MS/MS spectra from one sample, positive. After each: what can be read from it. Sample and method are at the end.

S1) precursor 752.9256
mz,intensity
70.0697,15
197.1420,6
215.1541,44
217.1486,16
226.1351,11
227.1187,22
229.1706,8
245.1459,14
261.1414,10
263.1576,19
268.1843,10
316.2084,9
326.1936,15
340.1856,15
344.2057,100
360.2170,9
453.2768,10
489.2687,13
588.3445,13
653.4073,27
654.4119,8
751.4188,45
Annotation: No confident formula. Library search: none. It comes off at 5.3 min.

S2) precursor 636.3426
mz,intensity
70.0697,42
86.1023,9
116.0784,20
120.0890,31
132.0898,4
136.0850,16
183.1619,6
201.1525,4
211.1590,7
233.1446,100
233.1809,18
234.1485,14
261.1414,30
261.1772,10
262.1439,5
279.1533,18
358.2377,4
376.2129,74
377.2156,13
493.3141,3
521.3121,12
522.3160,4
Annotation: Best ion formula, uncertain: C34H46N5O7+. This scan alone may not settle the call. It comes off at 5.3 min.

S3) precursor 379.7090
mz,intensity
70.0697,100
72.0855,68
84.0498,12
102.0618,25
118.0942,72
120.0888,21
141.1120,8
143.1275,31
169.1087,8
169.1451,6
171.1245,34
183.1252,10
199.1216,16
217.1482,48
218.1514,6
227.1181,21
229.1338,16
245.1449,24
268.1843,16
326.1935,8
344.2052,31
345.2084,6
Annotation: By mass alone: 171.1245 C7H15N4O+, 169.1451 C8H17N4+, 169.1087 C7H13N4O+. No confident formula. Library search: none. It comes off at 5.2 min.

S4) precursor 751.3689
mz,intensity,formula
70.0698,61,
72.0855,20,
120.0890,11,
136.0849,42,
166.0976,36,C8H12N3O+
169.1452,63,C8H17N4+
181.1097,16,C8H13N4O+
197.1419,67,
198.1416,13,C15H18+•
209.1065,26,
226.1342,27,C14H16N3+
229.1705,16,C15H21N2+
233.1445,63,
261.1414,92,
263.1571,100,
264.1607,14,
326.1935,73,C12H28N3O7+
327.1968,11,
342.2047,18,C18H30O6+•
343.2212,43,
360.2166,26,C19H28N4O3+•
489.2680,29,C20H37N6O8+
Annotation: The ion is C38H51N6O10+. This scan alone may not settle the call. Estimated probability 0.93. It comes off at 5.1 min.

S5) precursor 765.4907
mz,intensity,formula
70.0697,7,
86.1022,7,
147.0866,11,
169.1454,12,C8H17N4+
183.1619,4,
185.1779,11,
197.1422,7,
211.1586,11,
213.1746,24,
214.1772,3,
227.1182,4,
229.1709,3,
244.1460,100,C14H18N3O+
245.1492,11,
308.2546,2,
310.2343,9,C13H32N3O5+
326.2668,5,C15H32N7O+
338.2304,4,
423.3259,4,
440.2810,9,C27H38NO4+
441.2845,2,
522.4012,2,
Annotation: Likely formula C37H64N8O9 ([M+H]+, ion C37H65N8O9+). This scan alone may not settle the call. Estimated probability 0.72. It comes off at 5.3 min.

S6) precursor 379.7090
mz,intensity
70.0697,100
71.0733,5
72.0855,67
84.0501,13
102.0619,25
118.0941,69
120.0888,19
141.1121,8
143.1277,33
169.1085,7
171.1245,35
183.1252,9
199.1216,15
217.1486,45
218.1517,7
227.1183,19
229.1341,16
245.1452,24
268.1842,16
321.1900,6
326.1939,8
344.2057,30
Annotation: By mass alone: 171.1245 C7H15N4O+, 169.1085 C7H13N4O+. No confident formula. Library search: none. It comes off at 5.2 min.

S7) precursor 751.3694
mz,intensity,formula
70.0698,75,
72.0855,19,
136.0850,46,
166.0979,34,C8H12N3O+
169.1454,55,C8H17N4+
181.1095,18,C8H13N4O+
197.1420,64,
209.1062,23,C11H15NO3+•
215.1538,30,
226.1344,25,C14H16N3+
229.1709,21,C15H21N2+
233.1444,57,
261.1409,87,
262.1457,12,
263.1572,100,
264.1604,14,
326.1935,67,C12H28N3O7+
342.2054,20,
343.2206,24,C12H31N4O7+
360.2170,23,
489.2689,28,C20H37N6O8+
653.4071,20,
Annotation: The ion is C38H51N6O10+. This scan alone may not settle the call. Estimated probability 0.92. It comes off at 5.2 min.

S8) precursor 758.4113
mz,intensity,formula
70.0698,27,
120.0889,4,
143.1278,3,
169.1089,5,C7H13N4O+
171.1245,8,C7H15N4O+
199.1214,26,
217.1485,40,
218.1516,5,
227.1183,59,C14H15N2O+
228.1213,7,
229.1339,17,C14H17N2O+
245.1450,23,
246.1482,3,
247.1460,12,
268.1840,12,
316.1879,4,
326.1938,8,
344.2055,100,C13H26N7O4+
345.2087,19,
491.2845,9,C20H39N6O8+
588.3430,23,
589.3459,6,
Annotation: Likely formula C37H55N7O10 ([M+H]+, ion C37H56N7O10+). This scan alone may not settle the call. Estimated probability 0.74. It comes off at 5.2 min.

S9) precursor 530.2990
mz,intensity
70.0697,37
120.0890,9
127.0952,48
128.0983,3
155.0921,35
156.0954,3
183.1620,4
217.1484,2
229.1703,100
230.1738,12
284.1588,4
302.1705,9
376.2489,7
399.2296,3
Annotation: The ion is C27H40N5O6+. This scan alone may not settle the call. It comes off at 5.2 min.

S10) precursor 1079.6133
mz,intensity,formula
200.1527,10,
215.1538,18,
228.1504,23,C14H18N3+
229.1697,12,C15H21N2+
308.2183,48,C13H30N3O5+
309.2216,9,
316.2073,7,C23H26N+
325.2100,19,
391.2614,11,
409.2734,33,
427.2842,12,
530.3338,8,
537.3403,21,
620.3834,15,
636.4162,8,
638.3953,54,
639.3978,16,
764.4841,8,
852.5411,100,
853.5438,46,
854.5482,12,
865.5383,19,
Annotation: Likely formula C49H82N12O15 ([M+H]+, ion C49H83N12O15+). This scan alone may not settle the call. Estimated probability 0.87. It comes off at 5.2 min.
Ranked candidates for C49H82N12O15 [M+H]+: CCC(C)C(NC(=O)C(N)CC(N)=O)C(=O)N1CCCC1C(=O)N1CCCC1C(=O)NC(CC(C)C)C(=O)NC(C(=O)NC(CCC(N)=O)C(=O)NC(C(=O)N1CCCC1C(=O)NC(C(=O)O)C(C)C)C(C)O)C(C)O 0.18; none of these 0.82

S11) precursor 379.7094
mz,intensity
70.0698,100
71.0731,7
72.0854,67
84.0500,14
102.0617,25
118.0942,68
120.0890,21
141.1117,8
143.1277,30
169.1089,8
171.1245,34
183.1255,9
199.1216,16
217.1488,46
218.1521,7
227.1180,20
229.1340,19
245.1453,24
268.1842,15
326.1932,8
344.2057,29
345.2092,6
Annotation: By mass alone: 171.1245 C7H15N4O+, 169.1089 C7H13N4O+. No confident formula. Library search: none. It comes off at 5.2 min.

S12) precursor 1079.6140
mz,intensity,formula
200.1534,14,
215.1541,16,C14H19N2+
228.1496,24,C14H18N3+
280.2209,8,
308.2181,48,C13H30N3O5+
309.2211,9,
316.2091,8,
325.2095,18,
391.2603,12,C22H35N2O4+
409.2729,33,C23H33N6O+
427.2852,14,C27H39O4+
537.3403,21,
538.3440,7,
620.3850,15,
636.4144,8,
638.3951,53,
639.3977,17,
834.5321,7,
852.5408,100,
853.5439,45,
854.5465,11,
865.5379,16,
Annotation: Likely formula C49H82N12O15 ([M+H]+, ion C49H83N12O15+). Class: Polypeptides. This scan alone may not settle the call. Estimated probability 0.85. It comes off at 5.2 min.
Ranked candidates for C49H82N12O15 [M+H]+: CCC(C)C(NC(=O)C(N)CC(N)=O)C(=O)N1CCCC1C(=O)N1CCCC1C(=O)NC(CC(C)C)C(=O)NC(C(=O)NC(CCC(N)=O)C(=O)NC(C(=O)N1CCCC1C(=O)NC(C(=O)O)C(C)C)C(C)O)C(C)O 0.18; none of these 0.82

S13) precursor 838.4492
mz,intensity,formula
70.0700,9,
155.0918,15,
183.1614,21,C9H19N4+
211.1582,7,
217.1483,13,
230.1291,58,C13H16N3O+
231.1321,6,
240.1884,7,
244.1459,9,C14H18N3O+
245.1454,21,
252.1515,26,C18H20O+•
337.2464,100,
338.2492,18,
365.2435,80,
366.2474,16,
399.2299,6,
440.2802,5,C27H38NO4+
581.3857,6,
594.3648,25,C32H52NO9+
595.3682,8,
609.3821,5,
836.5803,6,
Annotation: Likely formula C41H59N9O10 ([M+H]+, ion C41H60N9O10+). This scan alone may not settle the call. Estimated probability 0.85. It comes off at 5.2 min.
Ranked candidates for C41H59N9O10 [M+H]+: CCC(C)C(NC(=O)C1CCCN1C(=O)CNC(=O)C1CCCN1C(=O)C(Cc1ccccc1)NC(=O)C1CCCN1)C(=O)N1CCCC1C(=O)NC(CC(N)=O)C(=O)O 0.42; CC(C)CC(NC(=O)C1CCCN1C(=O)CNC(=O)C1CCCN1C(=O)C(Cc1ccccc1)NC(=O)C1CCCN1)C(=O)N1CCCC1C(=O)NC(CC(N)=O)C(=O)O (in silico) 0.04; none of these 0.54

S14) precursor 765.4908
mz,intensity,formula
70.0698,9,
86.1022,8,
147.0865,12,
169.1453,13,C8H17N4+
183.1620,4,
185.1774,11,C9H21N4+
197.1420,8,
211.1591,12,
213.1746,24,
214.1776,3,
226.1347,2,
227.1187,4,C14H15N2O+
229.1703,3,
230.1299,3,
244.1460,100,C14H18N3O+
245.1489,12,
310.2347,10,C13H32N3O5+
326.2662,5,C15H32N7O+
338.2316,3,
423.3252,3,
440.2802,8,C27H38NO4+
522.4005,2,
Annotation: Likely formula C37H64N8O9 ([M+H]+, ion C37H65N8O9+). This scan alone may not settle the call. Estimated probability 0.72. It comes off at 5.3 min.

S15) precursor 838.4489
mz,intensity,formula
70.0697,8,
155.0923,17,C6H11N4O+
183.1617,21,C9H19N4+
211.1583,6,
217.1483,14,
230.1293,60,C13H16N3O+
231.1322,5,
240.1870,6,
245.1454,21,
252.1518,27,C18H20O+•
337.2465,100,
338.2500,17,
365.2434,81,
366.2463,16,
399.2309,6,C24H27N6+
462.3022,5,
512.3220,5,
577.3372,6,
581.3852,7,
594.3663,32,
595.3685,10,
609.3819,5,
Annotation: Likely formula C41H59N9O10 ([M+H]+, ion C41H60N9O10+). Class: Peptidomimetics. This scan alone may not settle the call. Estimated probability 0.89. It comes off at 5.2 min.
Ranked candidates for C41H59N9O10 [M+H]+: CCC(C)C(NC(=O)C1CCCN1C(=O)CNC(=O)C1CCCN1C(=O)C(Cc1ccccc1)NC(=O)C1CCCN1)C(=O)N1CCCC1C(=O)NC(CC(N)=O)C(=O)O 0.42; CC(C)CC(NC(=O)C1CCCN1C(=O)CNC(=O)C1CCCN1C(=O)C(Cc1ccccc1)NC(=O)C1CCCN1)C(=O)N1CCCC1C(=O)NC(CC(N)=O)C(=O)O (in silico) 0.04; none of these 0.54

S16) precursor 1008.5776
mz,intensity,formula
101.0776,11,
197.1416,12,
226.1341,35,C14H16N3+
230.1294,41,C13H16N3O+
325.2095,34,
329.2046,14,
339.2261,46,C14H27N8O2+
410.3040,10,C23H36N7+
438.3014,38,C28H40NO3+
455.3188,10,
468.2775,66,C29H34N5O+
469.2812,17,
539.3560,13,
567.3531,93,
568.3563,28,
581.3693,42,C29H45N10O3+
582.3726,12,
652.4482,23,C26H58N11O8+
680.4448,100,
681.4479,36,
779.5202,38,
780.5221,16,
Annotation: Likely formula C46H77N11O14 ([M+H]+, ion C46H78N11O14+). This scan alone may not settle the call. Estimated probability 0.74. It comes off at 5.2 min.
Ranked candidates for C46H77N11O14 [M+H]+: CCC(C)C(NC(=O)C(CCC(=O)O)NC(=O)C(CC(C)C)NC(=O)C(CCC(N)=O)NC(=O)C1CCCN1C(=O)C(N)C(C)C)C(=O)NC(C(=O)N1CCCC1C(=O)NC(CC(N)=O)C(=O)O)C(C)C 0.19; none of these 0.81

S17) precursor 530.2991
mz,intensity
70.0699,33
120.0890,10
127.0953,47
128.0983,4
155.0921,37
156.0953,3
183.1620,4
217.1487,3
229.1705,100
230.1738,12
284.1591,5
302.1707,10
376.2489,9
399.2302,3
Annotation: The ion is C27H40N5O6+. This scan alone may not settle the call. It comes off at 5.2 min.

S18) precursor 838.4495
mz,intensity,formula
70.0701,13,
155.0920,23,
183.1623,23,
211.1588,6,
217.1492,15,
229.1708,14,C15H21N2+
230.1294,55,C13H16N3O+
231.1328,7,
240.1873,6,
245.1460,22,
252.1516,26,C18H20O+•
337.2470,100,C15H29N8O+
338.2508,18,
365.2441,81,C20H33N2O4+
366.2472,16,
399.2318,6,
440.2824,5,C28H34N5+
530.3356,9,
577.3377,6,
581.3860,6,
594.3665,28,
595.3690,10,
Annotation: Likely formula C41H59N9O10 ([M+H]+, ion C41H60N9O10+). Class: Peptidomimetics. This scan alone may not settle the call. Estimated probability 0.88. It comes off at 5.2 min.
Ranked candidates for C41H59N9O10 [M+H]+: CCC(C)C(NC(=O)C1CCCN1C(=O)CNC(=O)C1CCCN1C(=O)C(Cc1ccccc1)NC(=O)C1CCCN1)C(=O)N1CCCC1C(=O)NC(CC(N)=O)C(=O)O 0.42; CC(C)CC(NC(=O)C1CCCN1C(=O)CNC(=O)C1CCCN1C(=O)C(Cc1ccccc1)NC(=O)C1CCCN1)C(=O)N1CCCC1C(=O)NC(CC(N)=O)C(=O)O (in silico) 0.04; none of these 0.54

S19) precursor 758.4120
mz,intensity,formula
70.0699,28,
120.0891,4,
143.1279,3,
169.1091,5,C7H13N4O+
171.1248,7,C7H15N4O+
199.1217,25,
217.1488,41,
218.1521,6,
227.1186,59,C14H15N2O+
228.1218,7,
229.1343,17,C14H17N2O+
245.1454,24,
246.1488,4,
247.1464,11,
268.1845,12,
316.1881,4,
326.1943,7,C13H24N7O3+
344.2060,100,C13H26N7O4+
345.2093,19,
491.2854,8,
588.3436,24,
589.3470,7,
Annotation: Likely formula C37H55N7O10 ([M+H]+, ion C37H56N7O10+). This scan alone may not settle the call. Estimated probability 0.80. It comes off at 5.2 min.
Ranked candidates for C37H55N7O10 [M+H]+: CC(NC(=O)C(N)C(C)C)C(=O)N1CCCC1C(=O)NC(Cc1ccccc1)C(=O)N1CCCC1C(=O)NC(CCC(=O)O)C(=O)NC(C(=O)O)C(C)C (in silico) 0.16; none of these 0.84

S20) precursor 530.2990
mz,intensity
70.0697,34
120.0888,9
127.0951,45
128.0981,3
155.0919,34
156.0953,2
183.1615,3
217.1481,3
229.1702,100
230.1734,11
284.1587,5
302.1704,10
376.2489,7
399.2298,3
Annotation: The ion is C27H40N5O6+. This scan alone may not settle the call. It comes off at 5.2 min.

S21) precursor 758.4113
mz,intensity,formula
70.0698,27,
120.0889,4,
143.1278,3,
169.1089,6,C7H13N4O+
171.1247,8,C7H15N4O+
199.1215,26,
217.1485,42,
218.1517,6,
227.1183,59,C14H15N2O+
228.1214,7,
229.1340,18,C14H17N2O+
245.1450,24,
246.1486,3,
247.1462,12,
268.1841,13,
316.1876,4,
326.1941,8,
344.2056,100,C13H26N7O4+
345.2086,20,
491.2843,9,C20H39N6O8+
588.3430,24,
589.3463,7,
Annotation: Likely formula C37H55N7O10 ([M+H]+, ion C37H56N7O10+). This scan alone may not settle the call. Estimated probability 0.80. It comes off at 5.2 min.
Ranked candidates for C37H55N7O10 [M+H]+: CC(NC(=O)C(N)C(C)C)C(=O)N1CCCC1C(=O)NC(Cc1ccccc1)C(=O)N1CCCC1C(=O)NC(CCC(=O)O)C(=O)NC(C(=O)O)C(C)C (in silico) 0.16; none of these 0.84

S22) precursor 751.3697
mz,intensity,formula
70.0699,74,
72.0855,21,
120.0891,15,
136.0850,48,
166.0979,38,C8H12N3O+
169.1454,68,C8H17N4+
181.1098,18,C8H13N4O+
197.1423,69,
209.1069,30,
215.1539,16,
226.1347,30,C14H16N3+
229.1709,18,C15H21N2+
233.1446,64,
261.1419,90,
263.1575,100,
264.1605,17,
326.1940,75,C12H28N3O7+
327.1970,13,
342.2053,16,
343.2216,35,C15H29N5O4+•
360.2172,23,C21H30NO4+
489.2691,25,C20H37N6O8+
Annotation: The ion is C38H51N6O10+. This scan alone may not settle the call. Estimated probability 0.93. It comes off at 5.1 min.

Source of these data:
Species: Burkholderia
Mass spectrometer: impact
Strain: Burkholderia cenocepacia J2315
Genotype: wild type
Medium: LB
Extract: solid-phase extraction
Data set: Burkholderia trimethoprim LB
